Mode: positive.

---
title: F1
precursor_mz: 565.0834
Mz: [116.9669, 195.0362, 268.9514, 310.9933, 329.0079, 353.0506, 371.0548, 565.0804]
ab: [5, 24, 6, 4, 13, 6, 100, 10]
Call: Tentative formulas, best first: C16H27N2O16P2+ 0.17. Eluted at 204 s.

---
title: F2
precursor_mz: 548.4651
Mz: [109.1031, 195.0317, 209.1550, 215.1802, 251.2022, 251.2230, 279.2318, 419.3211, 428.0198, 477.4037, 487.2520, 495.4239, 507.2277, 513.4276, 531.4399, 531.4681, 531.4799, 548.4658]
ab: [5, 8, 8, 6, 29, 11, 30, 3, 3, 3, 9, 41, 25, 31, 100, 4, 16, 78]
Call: Precursor loses NH3 to 531.4399, H2O + NH3 to 513.4276. Eluted at 209 s.

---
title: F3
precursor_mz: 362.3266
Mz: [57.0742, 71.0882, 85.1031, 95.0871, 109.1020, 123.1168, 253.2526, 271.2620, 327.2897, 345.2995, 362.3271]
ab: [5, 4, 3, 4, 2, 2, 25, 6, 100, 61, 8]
ion: [null, null, null, null, null, null, "C17H33O+", null, "C20H39O3+ (H2O + NH3 lost)", "C20H41O4+ (NH3 lost)", "precursor"]
Call: Likely the lipid MG 17:0 (C20H40O4, [M+NH4]+). Eluted at 190 s.

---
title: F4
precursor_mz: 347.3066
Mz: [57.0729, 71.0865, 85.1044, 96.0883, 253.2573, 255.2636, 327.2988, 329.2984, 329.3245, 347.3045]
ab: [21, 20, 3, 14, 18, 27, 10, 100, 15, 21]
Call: Tentative formulas, best first: C21H44ClO+ 0.14. Eluted at 193 s.

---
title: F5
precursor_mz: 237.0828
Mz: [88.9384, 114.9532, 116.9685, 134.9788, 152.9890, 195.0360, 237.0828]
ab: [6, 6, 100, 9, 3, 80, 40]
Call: Probably not a sample metabolite as such: calcium adduct ion, CaC8H21O3S+. Eluted at 189 s.

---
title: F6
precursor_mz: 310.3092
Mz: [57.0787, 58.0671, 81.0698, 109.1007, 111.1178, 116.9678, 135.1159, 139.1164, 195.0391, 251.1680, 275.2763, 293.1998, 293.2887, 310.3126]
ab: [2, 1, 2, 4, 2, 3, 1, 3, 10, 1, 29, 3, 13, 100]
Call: Fragments with one fitting formula: 109.1007 C8H13+, 81.0698 C6H9+. Eluted at 216 s.

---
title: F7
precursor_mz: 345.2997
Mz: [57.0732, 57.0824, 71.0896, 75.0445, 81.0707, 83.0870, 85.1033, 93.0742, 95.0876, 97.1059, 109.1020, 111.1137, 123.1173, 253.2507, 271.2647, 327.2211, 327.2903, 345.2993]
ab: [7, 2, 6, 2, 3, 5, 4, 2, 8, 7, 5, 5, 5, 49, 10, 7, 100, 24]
ion: [null, null, null, null, null, null, null, null, null, null, "C8H13+", null, "C9H15+", null, "C17H35O2+ (C3H6O2 lost)", null, "C20H39O3+ (H2O lost)", "precursor"]
Call: Tentatively the lipid MG 17:0 (C20H40O4, [M+H]+). This scan alone may not settle the call. Eluted at 196 s.

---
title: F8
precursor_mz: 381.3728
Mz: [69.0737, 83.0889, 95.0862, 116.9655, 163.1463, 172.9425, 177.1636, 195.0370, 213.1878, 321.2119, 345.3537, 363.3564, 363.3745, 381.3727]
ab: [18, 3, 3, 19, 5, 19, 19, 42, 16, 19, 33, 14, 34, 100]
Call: Ion formula probably C25H49O2+. This scan alone may not settle the call. Eluted at 199 s.

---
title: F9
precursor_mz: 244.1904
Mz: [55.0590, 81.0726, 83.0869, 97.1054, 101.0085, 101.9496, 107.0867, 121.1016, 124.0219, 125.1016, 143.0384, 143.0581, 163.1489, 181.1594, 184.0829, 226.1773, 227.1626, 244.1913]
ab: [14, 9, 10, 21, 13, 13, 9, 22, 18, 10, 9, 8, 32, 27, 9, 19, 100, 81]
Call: Composition C13H26NO3+; not identified further. This ion alone may not settle the call. Eluted at 199 s.

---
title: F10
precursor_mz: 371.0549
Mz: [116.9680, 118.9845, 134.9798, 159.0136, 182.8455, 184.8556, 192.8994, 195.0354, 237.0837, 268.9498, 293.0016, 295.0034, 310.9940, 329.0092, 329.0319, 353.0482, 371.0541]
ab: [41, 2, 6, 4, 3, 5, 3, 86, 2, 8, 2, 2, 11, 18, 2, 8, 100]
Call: Likely metal adduct ion. Eluted at 201 s.

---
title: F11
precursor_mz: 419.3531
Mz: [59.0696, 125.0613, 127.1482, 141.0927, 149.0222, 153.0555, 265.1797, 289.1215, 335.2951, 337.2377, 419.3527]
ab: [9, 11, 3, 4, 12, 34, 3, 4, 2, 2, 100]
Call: Fragments with one fitting formula: 153.0555 C8H9O3+, 127.1482 C9H19+. Eluted at 209 s.

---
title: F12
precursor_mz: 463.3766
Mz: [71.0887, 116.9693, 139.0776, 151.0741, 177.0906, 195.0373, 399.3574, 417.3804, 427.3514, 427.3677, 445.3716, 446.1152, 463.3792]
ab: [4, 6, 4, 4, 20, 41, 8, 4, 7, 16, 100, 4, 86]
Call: Composition C29H51O4+; not identified further. This scan alone may not settle the call. Eluted at 206 s.

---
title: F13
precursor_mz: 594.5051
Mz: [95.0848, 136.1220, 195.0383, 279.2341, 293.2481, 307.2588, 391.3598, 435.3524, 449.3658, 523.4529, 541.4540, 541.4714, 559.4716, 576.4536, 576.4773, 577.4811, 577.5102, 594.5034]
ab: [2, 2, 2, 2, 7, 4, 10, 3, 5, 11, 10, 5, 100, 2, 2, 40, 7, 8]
ion: [null, null, null, null, "C19H33O2+", null, null, null, null, "C36H59O2+ (H9NO3 lost)", null, null, "C36H63O4+ (H2O + NH3 lost)", null, null, "C36H65O5+ (NH3 lost)", null, "precursor"]
Call: Ion C36H68NO5+, likely [M+NH4]+ of C36H64O5; structure open. Eluted at 187 s.

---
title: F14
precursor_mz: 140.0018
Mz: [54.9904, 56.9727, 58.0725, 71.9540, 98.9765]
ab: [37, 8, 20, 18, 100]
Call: Likely inorganic or metal-containing ion. Eluted at 203 s.

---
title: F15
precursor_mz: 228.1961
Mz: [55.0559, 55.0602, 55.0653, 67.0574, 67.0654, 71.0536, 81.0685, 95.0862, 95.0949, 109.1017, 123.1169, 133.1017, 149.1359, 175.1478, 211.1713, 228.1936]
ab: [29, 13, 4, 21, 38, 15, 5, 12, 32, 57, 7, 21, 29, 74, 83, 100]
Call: Fragments with one fitting formula: 123.1169 C9H15+, 109.1017 C8H13+, 95.0862 C7H11+. Eluted at 198 s.

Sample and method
Source given for the study: Homo sapiens/Rattus norvegicus
Sample: method: QTOF positive mode
Title: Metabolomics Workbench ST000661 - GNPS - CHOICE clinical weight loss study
